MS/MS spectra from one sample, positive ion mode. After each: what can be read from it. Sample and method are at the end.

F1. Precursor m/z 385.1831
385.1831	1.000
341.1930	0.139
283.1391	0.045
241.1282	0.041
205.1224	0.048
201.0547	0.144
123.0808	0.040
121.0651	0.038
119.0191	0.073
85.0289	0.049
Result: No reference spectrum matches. No formula scored well. By mass alone: 123.0808 C8H11O+, 121.0651 C8H9O+, 85.0289 C4H5O2+. Energy setting: 27.5.

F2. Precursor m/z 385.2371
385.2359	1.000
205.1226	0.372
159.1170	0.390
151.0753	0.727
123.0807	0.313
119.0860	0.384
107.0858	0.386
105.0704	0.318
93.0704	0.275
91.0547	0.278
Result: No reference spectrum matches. No formula scored well. By mass alone: 159.1170 C12H15+, 123.0807 C8H11O+, 119.0860 C9H11+, 107.0858 C8H11+, 105.0704 C8H9+, 93.0704 C7H9+, 91.0547 C7H7+. Energy setting: 27.5.

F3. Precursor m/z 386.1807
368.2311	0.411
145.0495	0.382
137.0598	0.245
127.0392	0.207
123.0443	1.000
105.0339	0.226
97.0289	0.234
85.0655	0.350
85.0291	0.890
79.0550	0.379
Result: [M+NH4]+ of C18H24O8; a weak lead is CC(=CCOC(=O)c1ccccc1)COC1OC(CO)C(O)C(O)C1O or something close to it. Likely class: Fatty Acyls. Energy setting: 27.5.
Assigned peaks: 79.0550 C6H7+ | 85.0291 C4H5O2+ | 85.0655 C5H9O+ | 97.0289 C5H5O2+ | 105.0339 C7H5O+ | 123.0443 C7H7O2+ | 127.0392 C6H7O3+ | 137.0598 C8H9O2+ | 145.0495 C6H9O4+

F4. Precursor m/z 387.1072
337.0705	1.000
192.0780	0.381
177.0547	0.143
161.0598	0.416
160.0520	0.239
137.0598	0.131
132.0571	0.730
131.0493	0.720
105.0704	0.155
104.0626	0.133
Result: Ion formula C20H19O8+; adduct and structure open. Energy setting: 27.5.
Assigned peaks: 104.0626 C8H8+• | 105.0704 C8H9+ | 131.0493 C9H7O+ | 132.0571 C9H8O+• | 137.0598 C8H9O2+ | 160.0520 C10H8O2+• | 161.0598 C10H9O2+ | 177.0547 C10H9O3+ | 192.0780 C11H12O3+•

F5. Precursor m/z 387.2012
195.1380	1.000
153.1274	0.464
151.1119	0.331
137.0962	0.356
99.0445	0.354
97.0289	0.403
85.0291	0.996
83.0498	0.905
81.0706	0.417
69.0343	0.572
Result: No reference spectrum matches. No formula scored well. By mass alone: 153.1274 C10H17O+, 151.1119 C10H15O+, 137.0962 C9H13O+, 99.0445 C5H7O2+, 97.0289 C5H5O2+, 85.0291 C4H5O2+, 83.0498 C5H7O+, 81.0706 C6H9+. Energy setting: 27.5.

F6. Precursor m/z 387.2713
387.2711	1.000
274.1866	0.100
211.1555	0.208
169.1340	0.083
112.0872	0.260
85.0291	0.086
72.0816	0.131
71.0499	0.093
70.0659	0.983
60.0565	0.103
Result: C17H35N6O4+; most likely C17H34N6O4 as [M+H]+. No structure assigned. Likely class: Polypeptides. Energy setting: 27.5.
Ranked candidates for C17H34N6O4 [M+H]+: 0.17 Arg-Val-Ile, CCC(C)C(NC(=O)C(NC(=O)C(N)CCCN=C(N)N)C(C)C)C(=O)O | 0.09 Arg-Val-Leu, CC(C)CC(NC(=O)C(NC(=O)C(N)CCCN=C(N)N)C(C)C)C(=O)O | 0.74 none of these
Assigned peaks: 70.0659 C4H8N+ | 71.0499 C4H7O+ | 72.0816 C4H10N+ | 85.0291 C4H5O2+ | 112.0872 C5H10N3+ | 169.1340 C9H17N2O+ | 211.1555 C10H19N4O+ (loss of C7H16N2O3) | 387.2711 C17H35N6O4+ precursor

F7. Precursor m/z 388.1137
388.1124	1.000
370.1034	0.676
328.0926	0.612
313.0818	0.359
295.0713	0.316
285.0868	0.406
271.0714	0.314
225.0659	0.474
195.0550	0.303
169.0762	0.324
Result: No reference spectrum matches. Tentative formulas, best first: C18H18N3O7+ (score 0.87, explains 80%). The first would be C18H17N3O7 as [M+H]+. Under C18H18N3O7+: assigned ions: 370.1034 C18H16N3O6+, 328.0926 C16H14N3O5+, 313.0818 C16H13N2O5+, 295.0713 C16H11N2O4+, 285.0868 C15H13N2O4+, 271.0714 C14H11N2O4+, 225.0659 C13H9N2O2+, 195.0550 C12H7N2O+, 169.0762 C11H9N2+. Precursor loses H2O to 370.1034, C2H4O2 to 328.0926, C2H5NO2 to 313.0818. Energy setting: 27.5.

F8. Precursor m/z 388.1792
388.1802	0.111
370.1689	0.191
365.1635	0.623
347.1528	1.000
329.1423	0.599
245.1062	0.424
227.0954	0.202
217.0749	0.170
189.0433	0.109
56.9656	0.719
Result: Likely calcium adduct ion: CaC17H33N2O3Cl+. Energy setting: 27.5.

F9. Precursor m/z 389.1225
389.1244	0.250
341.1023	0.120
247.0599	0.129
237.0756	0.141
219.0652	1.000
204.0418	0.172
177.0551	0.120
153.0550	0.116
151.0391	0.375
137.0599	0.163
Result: Ion formula probably C20H21O8+. Energy setting: 27.5.
Assigned peaks: 137.0599 C8H9O2+ | 151.0391 C8H7O3+ | 153.0550 C8H9O3+ | 177.0551 C10H9O3+ | 204.0418 C11H8O4+• | 219.0652 C12H11O4+ (loss of C8H10O4) | 237.0756 C12H13O5+ (loss of C8H8O3) | 247.0599 C13H11O5+ (loss of C7H10O3) | 341.1023 C19H17O6+ (loss of CH4O2) | 389.1244 C20H21O8+ precursor

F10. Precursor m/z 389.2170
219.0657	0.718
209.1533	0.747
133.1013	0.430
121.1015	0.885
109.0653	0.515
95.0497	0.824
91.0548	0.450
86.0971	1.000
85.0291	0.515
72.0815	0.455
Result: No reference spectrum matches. No formula scored well. Precursor loses C6H12O6 to 209.1533. By mass alone: 133.1013 C10H13+, 121.1015 C9H13+, 109.0653 C7H9O+, 95.0497 C6H7O+, 91.0548 C7H7+, 86.0971 C5H12N+, 85.0291 C4H5O2+. Energy setting: 27.5.

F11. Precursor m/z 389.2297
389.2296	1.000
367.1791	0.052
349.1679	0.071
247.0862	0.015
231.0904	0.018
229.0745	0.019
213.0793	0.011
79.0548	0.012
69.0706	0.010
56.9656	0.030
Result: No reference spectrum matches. No formula scored well. By mass alone: 79.0548 C6H7+. Energy setting: 27.5.

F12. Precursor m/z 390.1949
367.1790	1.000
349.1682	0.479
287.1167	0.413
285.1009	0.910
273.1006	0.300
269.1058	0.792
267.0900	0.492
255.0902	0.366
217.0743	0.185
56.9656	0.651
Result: Reads as metal adduct ion. Energy setting: 27.5.

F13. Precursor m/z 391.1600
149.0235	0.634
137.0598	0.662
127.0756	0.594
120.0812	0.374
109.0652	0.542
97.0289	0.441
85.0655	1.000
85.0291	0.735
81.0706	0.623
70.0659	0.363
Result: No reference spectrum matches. No formula scored well. By mass alone: 127.0756 C7H11O2+, 120.0812 C8H10N+, 109.0652 C7H9O+, 97.0289 C5H5O2+, 85.0655 C5H9O+, 85.0291 C4H5O2+. Energy setting: 27.5.

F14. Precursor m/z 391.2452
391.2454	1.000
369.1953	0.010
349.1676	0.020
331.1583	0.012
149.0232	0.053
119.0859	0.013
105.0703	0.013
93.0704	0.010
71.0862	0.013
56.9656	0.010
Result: Ion formula probably C21H36NaO5+. Energy setting: 27.5.
Assigned peaks: 71.0862 C5H11+ | 93.0704 C7H9+ | 105.0703 C8H9+ | 119.0859 C9H11+ | 149.0232 C8H5O3+ | 391.2454 C21H36NaO5+ precursor

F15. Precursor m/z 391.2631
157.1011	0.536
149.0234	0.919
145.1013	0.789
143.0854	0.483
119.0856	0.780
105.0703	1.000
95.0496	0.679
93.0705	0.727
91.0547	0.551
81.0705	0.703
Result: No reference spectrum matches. Tentative formulas, best first: C19H39N2O4S+ (score 0.09, explains 86%). By mass alone: 149.0234 C8H5O3+, 145.1013 C11H13+, 143.0854 C11H11+, 119.0856 C9H11+, 105.0703 C8H9+, 95.0496 C6H7O+, 93.0705 C7H9+, 91.0547 C7H7+, 81.0705 C6H9+. Energy setting: 27.5.

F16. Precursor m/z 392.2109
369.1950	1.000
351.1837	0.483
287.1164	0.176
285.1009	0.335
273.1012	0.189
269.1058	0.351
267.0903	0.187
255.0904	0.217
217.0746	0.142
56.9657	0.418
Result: Likely calcium adduct ion: CaC17H37N2O3Cl+. Energy setting: 27.5.

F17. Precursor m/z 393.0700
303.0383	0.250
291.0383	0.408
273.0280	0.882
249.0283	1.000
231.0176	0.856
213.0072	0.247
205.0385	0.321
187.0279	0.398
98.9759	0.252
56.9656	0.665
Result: Reads as metal adduct ion. Energy setting: 27.5.

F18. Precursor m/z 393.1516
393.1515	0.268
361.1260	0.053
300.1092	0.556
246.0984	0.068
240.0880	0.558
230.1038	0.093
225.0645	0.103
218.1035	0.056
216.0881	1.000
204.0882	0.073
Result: [M+H]+ of C16H20N6O6; best candidate, uncertain: COC(=O)NC(C(=O)OC)C(O)Cc1c(C)nc2n(C)c3nc[nH]c3c(=O)n12. Likely class: Carboxylic acids and derivatives. Energy setting: 27.5.
Ranked candidates for C16H20N6O6 [M+H]+: 0.66 COC(=O)NC(C(=O)OC)C(O)Cc1c(C)nc2n(C)c3nc[nH]c3c(=O)n12 | 0.03 COC(=O)NC(CC(O)c1c(C)nc2n(C)c3nc[nH]c3c(=O)n12)C(=O)OC (in silico) | 0.31 none of these
Assigned peaks: 300.1092 C14H14N5O3+ (loss of C2H7NO3) | 361.1260 C15H17N6O5+ (loss of CH4O) | 393.1515 C16H21N6O6+ precursor

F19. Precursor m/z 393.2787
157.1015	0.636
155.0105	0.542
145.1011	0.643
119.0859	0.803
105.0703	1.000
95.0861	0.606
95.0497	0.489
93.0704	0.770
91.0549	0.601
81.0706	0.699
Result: C27H37O2+; most likely C27H36O2 as [M+H]+. No structure assigned. Likely class: Prenol lipids. Energy setting: 27.5.
Ranked candidates for C27H36O2 [M+H]+: 0.37 3-hydroxy-10'-apo-alpha-carotenal, CC(C=CC=O)=CC=CC=C(C)C=CC=C(C)C=CC1C(C)=CC(O)CC1(C)C | 0.63 none of these
Assigned peaks: 81.0706 C6H9+ | 91.0549 C7H7+ | 93.0704 C7H9+ | 95.0497 C6H7O+ | 95.0861 C7H11+ | 105.0703 C8H9+ | 119.0859 C9H11+ | 145.1011 C11H13+ | 157.1015 C12H13+

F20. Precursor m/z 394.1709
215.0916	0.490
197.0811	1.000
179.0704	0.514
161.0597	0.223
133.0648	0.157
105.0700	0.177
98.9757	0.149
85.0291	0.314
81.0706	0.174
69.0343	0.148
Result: [M+NH4]+ of C16H24O10; probably loganic acid, CC1C(O)CC2C(C(=O)O)=COC(OC3OC(CO)C(O)C(O)C3O)C21 or a near isomer. Energy setting: 27.5.
Ranked candidates for C16H24O10 [M+NH4]+: 0.78 loganic acid, CC1C(O)CC2C(C(=O)O)=COC(OC3OC(CO)C(O)C(O)C3O)C21 | 0.03 CC1C(O)C2OC(=O)C3C(OC4OC(CO)C(O)C(O)C4O)OCC1C23 | 0.03 CC12CC3(O)OC(O1)C1(CO)C3CC21OC1OC(CO)C(O)C(O)C1O | 0.16 none of these
Assigned peaks: 69.0343 C4H5O+ | 81.0706 C6H9+ | 85.0291 C4H5O2+ | 105.0700 C8H9+ | 133.0648 C9H9O+ | 161.0597 C10H9O2+ | 179.0704 C10H11O3+ | 197.0811 C10H13O4+ (loss of C6H15NO6) | 215.0916 C10H15O5+ (loss of C6H13NO5)

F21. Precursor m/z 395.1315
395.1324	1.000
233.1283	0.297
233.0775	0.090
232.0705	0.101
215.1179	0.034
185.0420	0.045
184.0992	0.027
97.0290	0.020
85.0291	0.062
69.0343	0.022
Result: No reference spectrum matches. No formula scored well. By mass alone: 97.0290 C5H5O2+, 85.0291 C4H5O2+. Energy setting: 27.5.

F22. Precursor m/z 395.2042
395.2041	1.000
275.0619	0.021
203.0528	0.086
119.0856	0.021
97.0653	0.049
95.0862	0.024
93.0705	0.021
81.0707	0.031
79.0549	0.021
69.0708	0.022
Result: Ion formula probably C19H32NaO7+. Energy setting: 27.5.
Assigned peaks: 69.0708 C5H9+ | 79.0549 C6H7+ | 81.0707 C6H9+ | 93.0705 C7H9+ | 95.0862 C7H11+ | 97.0653 C6H9O+ | 119.0856 C9H11+ | 203.0528 C6H12NaO6+ (loss of C13H20O) | 395.2041 C19H32NaO7+ precursor

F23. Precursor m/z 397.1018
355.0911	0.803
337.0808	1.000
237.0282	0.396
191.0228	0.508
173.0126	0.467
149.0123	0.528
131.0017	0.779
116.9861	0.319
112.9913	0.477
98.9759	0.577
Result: Likely calcium adduct ion: CaC13H25O11+. Energy setting: 27.5.

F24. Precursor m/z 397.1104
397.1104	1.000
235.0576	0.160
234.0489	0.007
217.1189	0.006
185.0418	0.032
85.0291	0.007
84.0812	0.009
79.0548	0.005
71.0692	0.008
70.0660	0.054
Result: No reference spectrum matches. No formula scored well. Precursor loses C6H10O5 to 235.0576. By mass alone: 84.0812 C5H10N+. Energy setting: 27.5.

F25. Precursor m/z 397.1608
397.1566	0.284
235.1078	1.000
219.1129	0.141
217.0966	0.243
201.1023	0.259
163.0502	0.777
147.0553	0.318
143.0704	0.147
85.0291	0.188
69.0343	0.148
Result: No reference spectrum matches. Tentative formulas, best first: C18H25N2O8+ (score 0.65, explains 74%). The first would be C18H24N2O8 as [M+H]+. Under C18H25N2O8+: main product ions: 235.1078 C12H15N2O3+, 219.1129 C12H15N2O2+, 201.1023 C12H13N2O+, 163.0502 C8H7N2O2+, 147.0553 C8H7N2O+, 143.0704 C7H11O3+, 85.0291 C4H5O2+, 69.0343 C4H5O+. Precursor loses C6H10O5 to 235.1078. Energy setting: 27.5.

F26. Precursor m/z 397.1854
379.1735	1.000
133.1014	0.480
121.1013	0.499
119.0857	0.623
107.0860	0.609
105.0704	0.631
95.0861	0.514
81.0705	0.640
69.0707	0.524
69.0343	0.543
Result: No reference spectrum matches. No formula scored well. By mass alone: 133.1014 C10H13+, 121.1013 C9H13+, 119.0857 C9H11+, 107.0860 C8H11+, 105.0704 C8H9+, 95.0861 C7H11+, 81.0705 C6H9+. Energy setting: 27.5.

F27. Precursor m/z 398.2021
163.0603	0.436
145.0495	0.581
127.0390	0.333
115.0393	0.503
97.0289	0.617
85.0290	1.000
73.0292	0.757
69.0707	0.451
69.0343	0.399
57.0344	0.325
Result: [M+NH4]+ of C16H28O10; a weak lead is C=C(C)CCOC1OC(COC2OCC(O)C(O)C2O)C(O)C(O)C1O or something close to it. Likely class: Fatty Acyls. Energy setting: 27.5.
Assigned peaks: 57.0344 C3H5O+ | 69.0343 C4H5O+ | 69.0707 C5H9+ | 73.0292 C3H5O2+ | 85.0290 C4H5O2+ | 97.0289 C5H5O2+ | 115.0393 C5H7O3+ | 127.0390 C6H7O3+ | 145.0495 C6H9O4+ | 163.0603 C6H11O5+

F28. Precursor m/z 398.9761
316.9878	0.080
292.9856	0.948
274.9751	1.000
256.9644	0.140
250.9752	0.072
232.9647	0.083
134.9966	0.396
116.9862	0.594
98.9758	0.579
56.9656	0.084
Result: Reads as inorganic or metal-containing ion. Energy setting: 27.5.

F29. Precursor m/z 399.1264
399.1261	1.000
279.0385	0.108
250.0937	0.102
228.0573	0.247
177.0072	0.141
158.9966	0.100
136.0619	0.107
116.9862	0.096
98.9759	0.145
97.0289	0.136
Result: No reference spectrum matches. No formula scored well. By mass alone: 136.0619 C5H6N5+, 97.0289 C5H5O2+. Energy setting: 27.5.

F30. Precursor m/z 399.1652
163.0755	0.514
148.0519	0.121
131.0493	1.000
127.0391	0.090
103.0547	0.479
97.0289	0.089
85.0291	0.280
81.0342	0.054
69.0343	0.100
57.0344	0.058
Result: [M+H-H2O]+ of C19H28O10; a weak lead is COc1cc(C=CCO)ccc1OC(CO)COC1OC(CO)C(O)C(O)C1O or something close to it. Energy setting: 27.5.
Ranked candidates for C19H28O10 [M+H-H2O]+: 0.14 COc1cc(C=CCO)ccc1OC(CO)COC1OC(CO)C(O)C(O)C1O | 0.04 COc1cc(C=CCOC(CO)COC2OC(CO)C(O)C(O)C2O)ccc1O | 0.82 none of these
Assigned peaks: 57.0344 C3H5O+ | 69.0343 C4H5O+ | 81.0342 C5H5O+ | 85.0291 C4H5O2+ | 97.0289 C5H5O2+ | 103.0547 C8H7+ | 127.0391 C6H7O3+ | 131.0493 C9H7O+ | 148.0519 C9H8O2+• | 163.0755 C10H11O2+

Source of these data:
Source given for the study: Hydrangea macrophylla
Instrument: Q Exactive
Project: Reference metabolome of Hydrangea macrophylla, several tissues, redundant spectra removed
